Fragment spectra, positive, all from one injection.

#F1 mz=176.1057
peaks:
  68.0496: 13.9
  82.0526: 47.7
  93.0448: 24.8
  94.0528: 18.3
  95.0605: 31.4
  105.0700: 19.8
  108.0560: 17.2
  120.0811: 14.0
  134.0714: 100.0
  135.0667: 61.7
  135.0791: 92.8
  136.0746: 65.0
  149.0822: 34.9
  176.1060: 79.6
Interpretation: Low-mass fragments fit 149.0822 C7H9N4+, 135.0667 C6H7N4+, 134.0714 C7H8N3+, 120.0811 C8H10N+, 108.0560 C5H6N3+, 105.0700 C8H9+, 68.0496 C4H6N+. It comes off at 5.2 min.

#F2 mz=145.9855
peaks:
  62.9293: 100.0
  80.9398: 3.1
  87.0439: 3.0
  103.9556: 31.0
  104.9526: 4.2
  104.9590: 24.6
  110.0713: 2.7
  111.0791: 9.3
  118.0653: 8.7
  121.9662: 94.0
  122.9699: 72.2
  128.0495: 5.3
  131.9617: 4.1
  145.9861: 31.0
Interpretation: Likely inorganic or metal-containing ion. It comes off at 5.1 min.

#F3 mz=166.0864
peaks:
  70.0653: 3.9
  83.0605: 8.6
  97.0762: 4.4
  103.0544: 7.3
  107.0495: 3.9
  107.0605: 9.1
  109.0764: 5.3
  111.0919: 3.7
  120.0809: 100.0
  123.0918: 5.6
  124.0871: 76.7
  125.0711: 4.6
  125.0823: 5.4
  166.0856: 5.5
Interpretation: [M+H]+ of C9H11NO2, probably Phenylalanine, NC(Cc1ccccc1)C(=O)O. Likely class: Carboxylic acids and derivatives. It comes off at 5.2 min.
Candidates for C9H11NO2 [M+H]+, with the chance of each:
Phenylalanine, NC(Cc1ccccc1)C(=O)O (0.88)
something else (0.12)
Peak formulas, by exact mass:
103.0544 C8H7+ (loss of CH5NO2)
120.0809 C8H10N+ phenylalanine immonium
166.0856 precursor

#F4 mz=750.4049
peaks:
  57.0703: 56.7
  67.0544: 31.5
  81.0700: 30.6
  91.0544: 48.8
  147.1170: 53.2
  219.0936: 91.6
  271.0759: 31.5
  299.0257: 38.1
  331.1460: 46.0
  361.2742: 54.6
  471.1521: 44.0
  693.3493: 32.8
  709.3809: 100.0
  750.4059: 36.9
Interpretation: Best ion formula, uncertain: C39H60NO13+. This spectrum alone may not be enough to confirm it. It comes off at 5.2 min.
Peak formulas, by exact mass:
57.0703 C4H9+
67.0544 C5H7+
81.0700 C6H9+
91.0544 C7H7+
147.1170 C11H15+
271.0759 C19H11O2+
299.0257 C8H11O12+
361.2742 C23H37O3+
693.3493 C36H53O13+ (loss of C3H7N)
709.3809 C37H57O13+ (loss of C2H3N)
750.4059 precursor

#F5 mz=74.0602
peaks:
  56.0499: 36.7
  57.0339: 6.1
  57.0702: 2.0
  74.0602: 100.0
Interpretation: [M+H]+ of C3H7NO; best candidate, uncertain: Aminoacetone, CC(=O)CN. It comes off at 5.3 min.
Candidates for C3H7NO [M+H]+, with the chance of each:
Aminoacetone, CC(=O)CN (0.52)
something else (0.48)
Peak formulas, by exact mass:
56.0499 C3H6N+ (loss of H2O)
57.0339 C3H5O+ (loss of NH3)
74.0602 precursor

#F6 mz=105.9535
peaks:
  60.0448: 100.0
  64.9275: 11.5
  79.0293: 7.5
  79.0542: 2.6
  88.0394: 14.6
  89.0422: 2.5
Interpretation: Unassigned. It comes off at 5.2 min.

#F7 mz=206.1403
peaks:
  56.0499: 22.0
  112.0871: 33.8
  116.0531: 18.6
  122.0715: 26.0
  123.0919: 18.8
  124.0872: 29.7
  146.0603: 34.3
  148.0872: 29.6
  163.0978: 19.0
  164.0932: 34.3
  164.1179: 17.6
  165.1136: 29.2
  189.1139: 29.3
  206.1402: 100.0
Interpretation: Best ion formula, uncertain: C10H16N5+. It comes off at 5.2 min.
Peak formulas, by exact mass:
56.0499 C3H6N+
112.0871 C5H10N3+ (loss of C5H6N2)
122.0715 C6H8N3+ (loss of C4H8N2)
123.0919 C7H11N2+ (loss of C3H5N3)
124.0872 C6H10N3+ (loss of C4H6N2)
148.0872 C8H10N3+ (loss of C2H6N2)
163.0978 C8H11N4+ (loss of C2H5N)
164.0932 C7H10N5+ (loss of C3H6)
164.1179 C9H14N3+ (loss of CH2N2)
165.1136 C8H13N4+ (loss of C2H3N)
189.1139 C10H13N4+ (loss of NH3)
206.1402 precursor

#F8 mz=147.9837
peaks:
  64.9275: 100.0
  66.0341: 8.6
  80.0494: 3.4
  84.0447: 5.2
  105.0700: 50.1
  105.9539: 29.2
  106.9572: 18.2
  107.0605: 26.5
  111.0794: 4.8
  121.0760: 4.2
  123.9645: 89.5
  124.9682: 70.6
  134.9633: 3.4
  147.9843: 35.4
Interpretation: Likely inorganic or metal-containing ion. It comes off at 5.2 min.

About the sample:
Source: Mus musculus
Acquired on: Q Exactive
This injection: material: large intestine tissue; treatment: uninfected control; time: 12 days post infection; method: reverse phase C8, positive ESI, Q Exactive Plus, ddMS2; health: healthy; setting: 7.5 cm from anus
Study: Mice GIMap Large-Intestine Positive
Accession: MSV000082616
